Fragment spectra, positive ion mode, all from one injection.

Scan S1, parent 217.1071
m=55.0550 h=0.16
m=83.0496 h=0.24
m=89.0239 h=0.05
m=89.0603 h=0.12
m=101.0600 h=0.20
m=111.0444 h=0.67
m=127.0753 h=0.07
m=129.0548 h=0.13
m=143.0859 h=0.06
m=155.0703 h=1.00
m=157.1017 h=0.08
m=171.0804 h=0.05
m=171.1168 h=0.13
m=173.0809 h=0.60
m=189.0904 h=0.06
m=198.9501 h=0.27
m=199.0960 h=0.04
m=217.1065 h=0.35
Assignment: [M+H]+ of C10H16O5; best candidate, uncertain: Lactone G (AA-DEG), O=C1CCCCC(=O)OCCOCCO1. (p = 0.51). Eluted at 3.8 min.
Ranked candidates for C10H16O5 [M+H]+: Lactone G (AA-DEG), O=C1CCCCC(=O)OCCOCCO1 (0.51); something else (0.49)
Peak assignments: 217.1065 precursor; 173.0809 C8H13O4+ (C2H4O lost); 155.0703 C8H11O3+ (C2H6O2 lost); 129.0548 C6H9O3+ (C4H8O2 lost); 127.0753 C7H11O2+ (C3H6O3 lost); 111.0444 C6H7O2+ (C4H10O3 lost); 101.0600 C5H9O2+ (C5H8O3 lost); 89.0603 C4H9O2+ (C6H8O3 lost); 89.0239 C3H5O3+ (C7H12O2 lost); 83.0496 C5H7O+ (C5H10O4 lost); 55.0550 C4H7+ (C6H10O5 lost)

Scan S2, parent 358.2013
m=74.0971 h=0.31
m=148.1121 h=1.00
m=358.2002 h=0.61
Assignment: Best ion formula, uncertain: C21H28NO4+. (p = 0.87). Eluted at 3.8 min.
Peak assignments: 358.2002 precursor; 148.1121 C10H14N+; 74.0971 C4H12N+

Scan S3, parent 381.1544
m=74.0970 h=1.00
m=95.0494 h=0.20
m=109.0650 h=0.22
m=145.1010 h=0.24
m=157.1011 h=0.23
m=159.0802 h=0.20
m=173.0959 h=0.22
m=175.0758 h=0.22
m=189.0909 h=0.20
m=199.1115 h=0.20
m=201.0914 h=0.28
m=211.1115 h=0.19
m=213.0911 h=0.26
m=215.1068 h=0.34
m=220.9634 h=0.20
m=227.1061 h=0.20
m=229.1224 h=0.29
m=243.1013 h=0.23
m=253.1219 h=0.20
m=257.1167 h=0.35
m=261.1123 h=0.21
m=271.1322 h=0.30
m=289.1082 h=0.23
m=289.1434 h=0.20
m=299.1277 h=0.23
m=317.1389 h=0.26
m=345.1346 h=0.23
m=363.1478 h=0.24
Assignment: Likely formula C19H24O8 ([M+H]+, ion C19H25O8+). (p = 0.93). Eluted at 3.8 min.
Peak assignments: 345.1346 C19H21O6+ (2 H2O lost); 317.1389 C18H21O5+ (CH2O2 + H2O lost); 299.1277 C18H19O4+ (CH6O4 lost); 289.1434 C17H21O4+ (C2H4O4 lost); 289.1082 C16H17O5+ (C3H8O3 lost); 261.1123 C15H17O4+ (C4H8O4 lost); 243.1013 C15H15O3+ (C4H10O5 lost); 229.1224 C15H17O2+ (C4H8O6 lost); 215.1068 C14H15O2+ (C5H10O6 lost); 213.0911 C14H13O2+ (C5H12O6 lost); 211.1115 C15H15O+ (C4H10O7 lost); 201.0914 C13H13O2+ (C6H12O6 lost); 199.1115 C14H15O+ (C5H10O7 lost); 189.0909 C12H13O2+ (C7H12O6 lost); 175.0758 C11H11O2+; 173.0959 C12H13O+; 159.0802 C11H11O+; 157.1011 C12H13+; 145.1010 C11H13+; 109.0650 C7H9O+; 95.0494 C6H7O+

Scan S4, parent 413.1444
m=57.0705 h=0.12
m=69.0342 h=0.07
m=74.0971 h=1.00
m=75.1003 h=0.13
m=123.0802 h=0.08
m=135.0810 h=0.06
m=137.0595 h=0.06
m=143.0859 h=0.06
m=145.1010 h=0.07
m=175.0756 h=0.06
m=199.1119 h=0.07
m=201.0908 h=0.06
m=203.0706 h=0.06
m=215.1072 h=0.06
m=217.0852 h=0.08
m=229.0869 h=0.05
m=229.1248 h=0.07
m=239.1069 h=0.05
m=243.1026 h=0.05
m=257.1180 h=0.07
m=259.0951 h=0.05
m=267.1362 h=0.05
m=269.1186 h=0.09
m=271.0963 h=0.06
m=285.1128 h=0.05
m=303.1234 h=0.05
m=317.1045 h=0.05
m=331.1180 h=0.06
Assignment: Likely formula C19H24O10 ([M+H]+, ion C19H25O10+). Much of the strong signal is not assigned to this ion. Eluted at 3.8 min.

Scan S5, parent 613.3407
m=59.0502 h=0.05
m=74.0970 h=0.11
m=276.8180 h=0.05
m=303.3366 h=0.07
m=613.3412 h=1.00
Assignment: Composition C26H54NaO14+; not identified further. Another ion of the same compound would help confirm this. Eluted at 3.9 min.

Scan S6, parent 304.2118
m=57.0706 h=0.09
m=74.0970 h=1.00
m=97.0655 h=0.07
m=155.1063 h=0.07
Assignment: Ranked ion formulas (unconfirmed): C15H30NO5+ (score 0.54, explains 45%). Under C15H30NO5+: main product ions: 155.1063 C9H15O2+, 97.0655 C6H9O+, 74.0970 C4H12N+, 57.0706 C4H9+. Eluted at 3.9 min.

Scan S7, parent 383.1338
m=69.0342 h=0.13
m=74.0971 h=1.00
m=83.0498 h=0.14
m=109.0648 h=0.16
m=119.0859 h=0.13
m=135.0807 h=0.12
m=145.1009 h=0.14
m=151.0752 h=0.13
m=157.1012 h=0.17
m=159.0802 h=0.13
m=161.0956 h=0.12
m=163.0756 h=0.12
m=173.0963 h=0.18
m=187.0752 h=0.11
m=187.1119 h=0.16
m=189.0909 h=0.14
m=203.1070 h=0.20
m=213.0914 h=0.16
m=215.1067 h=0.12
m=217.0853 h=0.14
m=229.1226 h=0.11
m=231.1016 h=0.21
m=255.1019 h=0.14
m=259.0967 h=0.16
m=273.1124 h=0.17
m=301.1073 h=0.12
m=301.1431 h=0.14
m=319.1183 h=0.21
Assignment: Likely formula C18H22O9 ([M+H]+, ion C18H23O9+). (p = 0.92). Eluted at 3.9 min.
Peak assignments: 319.1183 C17H19O6+ (CH2O2 + H2O lost); 301.1073 C17H17O5+ (CH6O4 lost); 273.1124 C16H17O4+ (C2H6O5 lost); 259.0967 C15H15O4+ (C3H8O5 lost); 255.1019 C16H15O3+ (C2H8O6 lost); 231.1016 C14H15O3+ (C4H8O6 lost); 229.1226 C15H17O2+ (C3H6O7 lost); 215.1067 C14H15O2+ (C4H8O7 lost); 213.0914 C14H13O2+ (C4H10O7 lost); 203.1070 C13H15O2+ (C5H8O7 lost); 189.0909 C12H13O2+ (C6H10O7 lost); 187.1119 C13H15O+ (C5H8O8 lost); 187.0752 C12H11O2+ (C6H12O7 lost); 173.0963 C12H13O+; 163.0756 C10H11O2+; 161.0956 C11H13O+; 159.0802 C11H11O+; 157.1012 C12H13+; 151.0752 C9H11O2+; 145.1009 C11H13+; 135.0807 C9H11O+; 119.0859 C9H11+; 109.0648 C7H9O+; 83.0498 C5H7O+; 69.0342 C4H5O+

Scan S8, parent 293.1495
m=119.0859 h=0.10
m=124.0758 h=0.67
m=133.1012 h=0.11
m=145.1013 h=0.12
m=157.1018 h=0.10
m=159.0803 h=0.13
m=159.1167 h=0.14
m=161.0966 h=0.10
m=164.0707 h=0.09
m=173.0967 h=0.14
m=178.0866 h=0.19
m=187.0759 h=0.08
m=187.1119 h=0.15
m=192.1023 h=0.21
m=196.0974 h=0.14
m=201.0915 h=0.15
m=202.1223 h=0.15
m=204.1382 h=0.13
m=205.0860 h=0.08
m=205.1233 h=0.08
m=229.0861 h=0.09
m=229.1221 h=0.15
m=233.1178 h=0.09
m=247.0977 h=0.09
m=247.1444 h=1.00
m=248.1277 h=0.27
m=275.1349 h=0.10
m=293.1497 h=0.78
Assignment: Best ion formula, uncertain: C15H21N2O4+. (p = 0.52). Eluted at 4.0 min.
Ranked candidates for C15H20N2O4 [M+H]+: Epiderstatin, CC1CC(C)C(O)=NC1=CC(=O)CC1CC(=O)N=C(O)C1 (0.37); something else (0.63)
Peak assignments: 293.1497 precursor; 247.1444 C14H19N2O2+ (CH2O2 lost); 247.0977 C14H15O4+ (CH6N2 lost); 233.1178 C14H17O3+ (CH4N2O lost); 229.0861 C14H13O3+ (CH8N2O lost); 205.1233 C13H17O2+ (C2H4N2O2 lost); 205.0860 C12H13O3+ (C3H8N2O lost); 204.1382 C13H18NO+ (C2H3NO3 lost); 202.1223 C13H16NO+ (C2H5NO3 lost); 201.0915 C13H13O2+ (C2H8N2O2 lost); 196.0974 C10H14NO3+ (C5H7NO lost); 192.1023 C11H14NO2+ (C4H7NO2 lost); 187.1119 C13H15O+ (C2H6N2O3 lost); 187.0759 C12H11O2+ (C3H10N2O2 lost); 178.0866 C10H12NO2+ (C5H9NO2 lost); 173.0967 C12H13O+ (C3H8N2O3 lost); 164.0707 C9H10NO2+ (C6H11NO2 lost); 161.0966 C11H13O+ (C4H8N2O3 lost); 159.1167 C12H15+ (C3H6N2O4 lost); 159.0803 C11H11O+ (C4H10N2O3 lost); 157.1018 C12H13+ (C3H8N2O4 lost); 145.1013 C11H13+ (C4H8N2O4 lost); 133.1012 C10H13+ (C5H8N2O4 lost); 124.0758 C7H10NO+ (C8H11NO3 lost); 119.0859 C9H11+ (C6H10N2O4 lost)

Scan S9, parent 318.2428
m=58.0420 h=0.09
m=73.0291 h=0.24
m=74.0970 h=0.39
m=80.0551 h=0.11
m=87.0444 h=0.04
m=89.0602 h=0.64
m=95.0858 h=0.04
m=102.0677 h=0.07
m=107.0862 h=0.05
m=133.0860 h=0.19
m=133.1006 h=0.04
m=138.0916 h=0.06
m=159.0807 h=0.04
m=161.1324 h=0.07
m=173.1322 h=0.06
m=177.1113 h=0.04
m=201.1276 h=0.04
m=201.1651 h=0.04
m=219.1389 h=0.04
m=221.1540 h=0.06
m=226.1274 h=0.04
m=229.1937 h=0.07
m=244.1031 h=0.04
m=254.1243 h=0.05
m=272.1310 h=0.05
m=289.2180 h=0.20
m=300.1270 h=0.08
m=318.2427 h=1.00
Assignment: Best ion formula, uncertain: C20H32NO2+. (p = 0.81). Eluted at 4.0 min.
Peak assignments: 318.2427 precursor; 289.2180 C19H29O2+ (CH3N lost); 221.1540 C14H21O2+ (C6H11N lost); 219.1389 C14H19O2+ (C6H13N lost); 201.1651 C15H21+ (C5H11NO2 lost); 201.1276 C14H17O+ (C6H15NO lost); 173.1322 C13H17+ (C7H15NO2 lost); 161.1324 C12H17+ (C8H15NO2 lost); 159.0807 C11H11O+ (C9H21NO lost); 138.0916 C8H12NO+ (C12H20O lost); 133.1006 C10H13+ (C10H19NO2 lost); 107.0862 C8H11+; 95.0858 C7H11+; 87.0444 C4H7O2+; 74.0970 C4H12N+; 73.0291 C3H5O2+

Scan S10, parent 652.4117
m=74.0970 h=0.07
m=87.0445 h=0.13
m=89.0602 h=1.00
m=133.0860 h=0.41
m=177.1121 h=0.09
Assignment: Best ion formula, uncertain: C28H62NO15+. (p = 0.90). Eluted at 4.1 min.
Peak assignments: 177.1121 C8H17O4+; 133.0860 C6H13O3+; 89.0602 C4H9O2+; 87.0445 C4H7O2+

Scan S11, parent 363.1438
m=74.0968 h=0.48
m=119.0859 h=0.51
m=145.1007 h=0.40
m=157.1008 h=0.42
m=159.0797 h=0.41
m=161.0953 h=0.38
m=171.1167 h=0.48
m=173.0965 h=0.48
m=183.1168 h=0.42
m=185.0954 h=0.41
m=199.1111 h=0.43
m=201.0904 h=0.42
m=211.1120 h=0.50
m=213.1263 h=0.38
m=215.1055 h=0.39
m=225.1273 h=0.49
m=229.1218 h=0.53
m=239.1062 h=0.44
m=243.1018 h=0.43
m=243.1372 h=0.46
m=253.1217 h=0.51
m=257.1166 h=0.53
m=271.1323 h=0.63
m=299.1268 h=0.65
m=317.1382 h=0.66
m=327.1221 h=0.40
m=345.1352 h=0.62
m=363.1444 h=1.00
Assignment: Likely formula C19H22O7 ([M+H]+, ion C19H23O7+). Eluted at 4.1 min.

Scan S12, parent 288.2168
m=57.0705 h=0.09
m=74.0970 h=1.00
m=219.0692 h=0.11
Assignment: Best ion formula, uncertain: C15H30NO4+. (p = 0.68). Eluted at 4.1 min.
Peak assignments: 74.0970 C4H12N+; 57.0705 C4H9+

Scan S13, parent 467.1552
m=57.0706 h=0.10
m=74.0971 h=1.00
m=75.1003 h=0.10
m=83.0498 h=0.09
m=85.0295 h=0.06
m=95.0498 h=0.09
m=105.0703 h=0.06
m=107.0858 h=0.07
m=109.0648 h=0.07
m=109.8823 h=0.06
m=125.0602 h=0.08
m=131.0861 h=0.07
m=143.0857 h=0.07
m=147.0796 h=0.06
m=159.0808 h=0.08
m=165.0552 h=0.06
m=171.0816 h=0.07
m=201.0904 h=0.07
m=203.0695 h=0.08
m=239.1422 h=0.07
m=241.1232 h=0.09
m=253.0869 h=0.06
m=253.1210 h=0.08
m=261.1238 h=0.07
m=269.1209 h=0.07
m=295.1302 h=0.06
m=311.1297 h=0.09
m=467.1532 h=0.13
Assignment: Fragments with one fitting formula: 143.0857 C11H11+, 131.0861 C10H11+, 125.0602 C7H9O2+, 109.0648 C7H9O+, 107.0858 C8H11+, 105.0703 C8H9+, 95.0498 C6H7O+, 83.0498 C5H7O+, 74.0971 C4H12N+. Eluted at 4.1 min.

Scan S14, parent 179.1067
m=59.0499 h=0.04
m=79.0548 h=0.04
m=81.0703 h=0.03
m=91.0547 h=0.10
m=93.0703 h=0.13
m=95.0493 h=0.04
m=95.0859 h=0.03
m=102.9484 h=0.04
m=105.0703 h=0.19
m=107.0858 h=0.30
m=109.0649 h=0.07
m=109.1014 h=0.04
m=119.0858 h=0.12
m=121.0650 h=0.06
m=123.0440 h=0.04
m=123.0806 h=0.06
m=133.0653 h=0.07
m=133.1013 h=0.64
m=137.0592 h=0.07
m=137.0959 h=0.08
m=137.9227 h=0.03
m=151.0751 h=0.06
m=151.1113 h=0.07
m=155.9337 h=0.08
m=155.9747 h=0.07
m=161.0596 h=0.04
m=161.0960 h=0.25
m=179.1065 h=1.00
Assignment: Likely formula C11H14O2 ([M+H]+, ion C11H15O2+). (p = 0.76). Eluted at 4.2 min.
Ranked candidates: Loliolide, CC1(C)CC(O)CC2(C)OC(=O)C=C12 as [M+H-H2O]+ (0.19); 4a,7-dimethyl-6,8a-dihydro-5H-chromen-2-one, CC1=CC2OC(=O)C=CC2(C)CC1 as [M+H]+ (0.04); something else (0.77)
Peak assignments: 179.1065 precursor; 161.0960 C11H13O+ (H2O lost); 151.1113 C10H15O+ (CO lost); 151.0751 C9H11O2+ (C2H4 lost); 137.0959 C9H13O+ (C2H2O lost); 137.0592 C8H9O2+ (C3H6 lost); 133.1013 C10H13+ (CH2O2 lost); 133.0653 C9H9O+ (C2H6O lost); 123.0806 C8H11O+ (C3H4O lost); 123.0440 C7H7O2+ (C4H8 lost); 121.0650 C8H9O+ (C3H6O lost); 119.0858 C9H11+ (C2H4O2 lost); 109.1014 C8H13+ (C3H2O2 lost); 109.0649 C7H9O+ (C4H6O lost); 107.0858 C8H11+ (C3H4O2 lost); 105.0703 C8H9+ (C3H6O2 lost); 95.0859 C7H11+ (C4H4O2 lost); 95.0493 C6H7O+ (C5H8O lost); 93.0703 C7H9+ (C4H6O2 lost); 91.0547 C7H7+ (C4H8O2 lost); 81.0703 C6H9+ (C5H6O2 lost); 79.0548 C6H7+ (C5H8O2 lost); 59.0499 C3H7O+ (C8H8O lost)

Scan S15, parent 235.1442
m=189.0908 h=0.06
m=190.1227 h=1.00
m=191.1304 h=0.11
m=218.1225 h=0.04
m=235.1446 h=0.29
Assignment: Likely formula C13H18N2O2 ([M+H]+, ion C13H19N2O2+). (p = 0.88). Eluted at 4.2 min.
Peak assignments: 235.1446 precursor; 191.1304 C12H17NO+•; 190.1227 C12H16NO+ (CH3NO lost); 189.0908 C12H13O2+ (CH6N2 lost)

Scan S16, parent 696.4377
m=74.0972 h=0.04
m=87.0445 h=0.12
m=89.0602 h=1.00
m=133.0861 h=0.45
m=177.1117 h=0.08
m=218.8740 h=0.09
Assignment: Likely HO-PEG15-OH, OCCOCCOCCOCCOCCOCCOCCOCCOCCOCCOCCOCCOCCOCCOCCO (C30H62O16, [M+NH4]+). Likely class: Organooxygen compounds. (p = 0.88). Eluted at 4.2 min.
Ranked candidates for C30H62O16 [M+NH4]+: HO-PEG15-OH, OCCOCCOCCOCCOCCOCCOCCOCCOCCOCCOCCOCCOCCOCCOCCO (0.88); something else (0.12)
Peak assignments: 177.1117 C8H17O4+ from *CCOCCOCCOCCO; 133.0861 C6H13O3+ from *CCOCCOCCO; 89.0602 C4H9O2+ from *CCOCCO; 87.0445 C4H7O2+

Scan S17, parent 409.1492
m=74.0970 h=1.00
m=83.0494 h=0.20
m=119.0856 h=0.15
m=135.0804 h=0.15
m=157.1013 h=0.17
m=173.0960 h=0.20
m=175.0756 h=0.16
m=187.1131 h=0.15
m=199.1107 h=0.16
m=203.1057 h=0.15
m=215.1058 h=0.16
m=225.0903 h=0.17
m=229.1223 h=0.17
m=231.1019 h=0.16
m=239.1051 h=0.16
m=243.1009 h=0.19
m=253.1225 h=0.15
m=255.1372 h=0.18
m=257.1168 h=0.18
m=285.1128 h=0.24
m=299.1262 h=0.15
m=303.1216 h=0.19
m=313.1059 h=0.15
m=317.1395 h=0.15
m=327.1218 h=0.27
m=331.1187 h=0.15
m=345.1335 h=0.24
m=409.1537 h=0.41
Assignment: Composition C20H25O9+; not identified further. This scan alone may not settle the call. Eluted at 4.2 min.

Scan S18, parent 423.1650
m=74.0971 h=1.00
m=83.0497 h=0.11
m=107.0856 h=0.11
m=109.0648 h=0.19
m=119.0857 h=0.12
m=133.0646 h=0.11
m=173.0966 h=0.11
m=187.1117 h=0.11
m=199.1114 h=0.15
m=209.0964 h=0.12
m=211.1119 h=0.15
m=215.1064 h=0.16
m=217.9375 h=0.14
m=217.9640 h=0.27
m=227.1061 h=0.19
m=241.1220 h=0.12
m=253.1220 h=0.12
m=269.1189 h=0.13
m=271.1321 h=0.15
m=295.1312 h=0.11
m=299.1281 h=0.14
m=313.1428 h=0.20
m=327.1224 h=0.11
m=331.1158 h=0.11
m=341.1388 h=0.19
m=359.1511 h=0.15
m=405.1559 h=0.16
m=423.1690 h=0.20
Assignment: Best ion formula, uncertain: C21H27O9+. (p = 0.79). Eluted at 4.2 min.
Peak assignments: 423.1690 precursor; 405.1559 C21H25O8+ (H2O lost); 359.1511 C20H23O6+ (CH2O2 + H2O lost); 341.1388 C20H21O5+ (CH6O4 lost); 299.1281 C18H19O4+ (C3H8O5 lost); 269.1189 C17H17O3+ (C4H10O6 lost); 253.1220 C17H17O2+ (C4H10O7 lost); 241.1220 C16H17O2+ (C5H10O7 lost); 215.1064 C14H15O2+; 211.1119 C15H15O+; 209.0964 C15H13O+; 199.1114 C14H15O+; 187.1117 C13H15O+; 173.0966 C12H13O+; 133.0646 C9H9O+; 119.0857 C9H11+; 109.0648 C7H9O+; 107.0856 C8H11+; 83.0497 C5H7O+

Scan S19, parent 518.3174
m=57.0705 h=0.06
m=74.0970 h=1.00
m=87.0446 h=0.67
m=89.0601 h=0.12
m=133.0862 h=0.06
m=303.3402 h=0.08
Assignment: Composition C22H48NO12+; not identified further. This scan alone may not settle the call. (p = 0.91). Eluted at 4.2 min.
Peak assignments: 133.0862 C6H13O3+; 89.0601 C4H9O2+; 87.0446 C4H7O2+; 57.0705 C4H9+

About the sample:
Source given for the study: environmental samples
MS platform: Q Exactive
Preparation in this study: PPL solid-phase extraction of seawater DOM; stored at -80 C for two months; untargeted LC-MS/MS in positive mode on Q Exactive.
Sample metadata: setting: CTD cast seawater; material: seawater dissolved organic matter (PPL extract); method: LC-MS/MS positive mode, Q Exactive
Project: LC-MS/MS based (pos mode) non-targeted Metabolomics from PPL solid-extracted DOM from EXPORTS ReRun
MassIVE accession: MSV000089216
